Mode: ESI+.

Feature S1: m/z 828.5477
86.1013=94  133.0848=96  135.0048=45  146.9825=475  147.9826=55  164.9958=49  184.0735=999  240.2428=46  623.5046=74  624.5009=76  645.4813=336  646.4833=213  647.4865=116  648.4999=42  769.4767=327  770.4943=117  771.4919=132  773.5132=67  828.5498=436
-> Likely the lipid PC 40:9 (C48H78NO8P, [M+H]+). Eluted at 8.7 min.
Assigned peaks: m/z 828.5498 C48H79NO8P+ precursor | m/z 773.5132 C45H74O8P+ (C3H5N lost) | m/z 771.4919 C45H72O8P+ (C3H7N lost) | m/z 770.4943 C45H71O8P+• | m/z 769.4767 C45H70O8P+ (C3H9N lost) | m/z 164.9958 C4H6O5P+

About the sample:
Organism or sample type: Mus musculus
Instrument: maXis 4G
Run details: extract: methanol-water (7:3); treatment: PLT bile acid gavage; material: esophagus
Dataset: Bile acids gavage experiment
MassIVE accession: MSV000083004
